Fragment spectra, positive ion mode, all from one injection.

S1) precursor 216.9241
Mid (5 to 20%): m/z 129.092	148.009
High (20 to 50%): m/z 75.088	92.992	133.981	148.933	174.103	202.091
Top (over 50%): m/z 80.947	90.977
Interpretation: Ion formula probably C5H4Cl3O3+. A better scan would help confirm this. Elutes at 9.6 min.

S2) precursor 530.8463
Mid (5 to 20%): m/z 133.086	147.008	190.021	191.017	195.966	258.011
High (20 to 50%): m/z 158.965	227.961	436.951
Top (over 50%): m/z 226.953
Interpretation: Likely inorganic or metal-containing ion. A better scan would help confirm this. Estimated probability 0.77. Elutes at 9.7 min.

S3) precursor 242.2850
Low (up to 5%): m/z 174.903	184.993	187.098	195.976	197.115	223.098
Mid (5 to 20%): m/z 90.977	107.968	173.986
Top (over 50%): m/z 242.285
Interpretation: Ion formula probably C16H36N+. Elutes at 9.7 min.

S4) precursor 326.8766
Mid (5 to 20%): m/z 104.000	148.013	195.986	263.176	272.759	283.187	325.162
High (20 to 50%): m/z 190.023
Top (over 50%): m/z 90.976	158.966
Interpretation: Reads as salt cluster ion (C2H4O4Cl2F3Na3K+). A better scan would help confirm this. Estimated probability 0.89. Elutes at 9.7 min.

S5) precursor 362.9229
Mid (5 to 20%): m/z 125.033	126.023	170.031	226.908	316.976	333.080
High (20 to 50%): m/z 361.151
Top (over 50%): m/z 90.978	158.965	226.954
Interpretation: Likely inorganic or metal-containing ion. Estimated probability 0.80. Elutes at 9.8 min.

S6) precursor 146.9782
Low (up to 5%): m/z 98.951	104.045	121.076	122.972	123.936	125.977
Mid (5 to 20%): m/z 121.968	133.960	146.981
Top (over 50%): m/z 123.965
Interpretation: Likely inorganic or metal-containing ion. Estimated probability 0.80. Elutes at 9.8 min.

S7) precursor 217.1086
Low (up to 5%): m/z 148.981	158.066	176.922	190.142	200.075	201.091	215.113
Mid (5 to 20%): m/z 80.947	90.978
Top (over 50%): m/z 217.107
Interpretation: Likely inorganic or metal-containing ion. Estimated probability 0.80. Elutes at 9.8 min.

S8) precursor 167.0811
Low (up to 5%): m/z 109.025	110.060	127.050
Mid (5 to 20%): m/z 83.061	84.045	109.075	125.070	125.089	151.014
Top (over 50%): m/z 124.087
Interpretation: Small ions: 84.045 C4H6NO+, 83.061 C4H7N2+. Elutes at 9.8 min.

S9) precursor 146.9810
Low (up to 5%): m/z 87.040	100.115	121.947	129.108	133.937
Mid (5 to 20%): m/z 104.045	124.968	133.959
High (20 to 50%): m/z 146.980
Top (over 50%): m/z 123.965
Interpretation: Likely inorganic or metal-containing ion. Estimated probability 0.80. Elutes at 9.8 min.

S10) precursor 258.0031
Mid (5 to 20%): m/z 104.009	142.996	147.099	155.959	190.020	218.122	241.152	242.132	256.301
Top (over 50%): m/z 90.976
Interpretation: Likely inorganic or metal-containing ion. A better scan would help confirm this. Estimated probability 0.72. Elutes at 9.8 min.

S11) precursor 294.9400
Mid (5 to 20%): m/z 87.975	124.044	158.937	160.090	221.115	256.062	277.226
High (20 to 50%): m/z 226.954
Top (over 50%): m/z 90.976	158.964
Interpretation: Reads as salt cluster ion (C4O4F6Na3+). Estimated probability 0.97. Elutes at 9.8 min.

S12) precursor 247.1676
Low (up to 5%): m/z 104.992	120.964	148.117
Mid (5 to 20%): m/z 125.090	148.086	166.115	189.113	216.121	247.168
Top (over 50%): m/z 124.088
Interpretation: Ion formula probably C16H23O2+. A better scan would help confirm this. Estimated probability 0.83. Elutes at 9.8 min.

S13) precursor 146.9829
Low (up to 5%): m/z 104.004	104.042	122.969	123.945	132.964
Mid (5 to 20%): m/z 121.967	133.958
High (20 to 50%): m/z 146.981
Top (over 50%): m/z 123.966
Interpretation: Likely inorganic or metal-containing ion. Estimated probability 0.80. Elutes at 9.9 min.

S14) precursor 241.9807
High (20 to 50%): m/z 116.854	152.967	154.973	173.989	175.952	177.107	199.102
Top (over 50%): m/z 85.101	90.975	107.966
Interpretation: Unknown. Elutes at 9.9 min.

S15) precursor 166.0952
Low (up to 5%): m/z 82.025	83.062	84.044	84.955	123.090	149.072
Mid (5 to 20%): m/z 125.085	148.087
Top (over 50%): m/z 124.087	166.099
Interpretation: Small ions: 84.044 C4H6NO+. Formula candidates: C6H13N3NaO+ (44% of fragment height). Elutes at 10.0 min.

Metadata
Mass spectrometer: impact
Run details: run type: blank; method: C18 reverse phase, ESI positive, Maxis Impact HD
Title: Malawi Legume Study
Keywords: Stool, metabolomics
